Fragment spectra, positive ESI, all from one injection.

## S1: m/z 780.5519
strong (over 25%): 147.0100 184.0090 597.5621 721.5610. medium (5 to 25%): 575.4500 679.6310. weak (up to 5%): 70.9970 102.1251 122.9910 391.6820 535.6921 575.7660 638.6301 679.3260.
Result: Best ion formula, uncertain: C42H80NNaO8P+. Retention time: 54.4 min.

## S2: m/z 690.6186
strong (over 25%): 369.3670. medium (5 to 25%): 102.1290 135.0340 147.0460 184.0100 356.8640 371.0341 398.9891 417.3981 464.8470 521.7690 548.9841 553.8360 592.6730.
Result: Best ion formula, uncertain: C47H80NO2+. This scan alone may not settle the call. Some main peaks are unassigned, so the spectrum may be mixed. Retention time: 54.4 min.

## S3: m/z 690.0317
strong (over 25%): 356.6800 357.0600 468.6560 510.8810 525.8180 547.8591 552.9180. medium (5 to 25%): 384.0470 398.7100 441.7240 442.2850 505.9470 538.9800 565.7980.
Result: Reads as inorganic or metal-containing ion. Retention time: 54.4 min.

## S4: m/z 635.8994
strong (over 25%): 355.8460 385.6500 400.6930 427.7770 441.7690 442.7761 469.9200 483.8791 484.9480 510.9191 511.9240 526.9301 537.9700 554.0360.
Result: Reads as inorganic or metal-containing ion. Retention time: 54.4 min.

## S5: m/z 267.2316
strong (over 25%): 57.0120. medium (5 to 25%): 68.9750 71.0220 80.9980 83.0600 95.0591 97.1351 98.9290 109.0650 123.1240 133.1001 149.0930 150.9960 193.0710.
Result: Best ion formula, uncertain: C17H31O2+. Some main peaks are unassigned, so the spectrum may be mixed. Retention time: 54.4 min.

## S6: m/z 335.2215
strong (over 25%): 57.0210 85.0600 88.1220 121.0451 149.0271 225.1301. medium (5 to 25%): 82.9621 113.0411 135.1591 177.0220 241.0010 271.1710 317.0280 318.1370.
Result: Best ion formula, uncertain: C20H31O4+. Retention time: 54.4 min.

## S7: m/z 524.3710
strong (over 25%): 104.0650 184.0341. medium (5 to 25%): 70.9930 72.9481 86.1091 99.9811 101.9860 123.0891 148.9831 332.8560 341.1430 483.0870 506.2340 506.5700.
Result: Ion formula C26H55NO7P+; adduct and structure open. This scan alone may not settle the call. Some main peaks are unassigned, so the spectrum may be mixed. Retention time: 54.4 min.

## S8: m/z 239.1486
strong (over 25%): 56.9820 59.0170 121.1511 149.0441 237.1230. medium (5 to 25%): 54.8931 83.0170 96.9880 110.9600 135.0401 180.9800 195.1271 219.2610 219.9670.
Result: Best ion formula, uncertain: C10H23O6+. The call may need more than this one scan. Some main peaks are unassigned, so the spectrum may be mixed. Retention time: 54.4 min.

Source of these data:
Sample origin: Homo sapiens
Instrument: Orbitrap Eclipse
Sample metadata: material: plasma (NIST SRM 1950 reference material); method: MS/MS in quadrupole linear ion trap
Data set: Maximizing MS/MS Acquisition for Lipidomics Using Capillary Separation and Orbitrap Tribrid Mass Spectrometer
Keywords: lipidomics, nanoLC, tribrid instrument
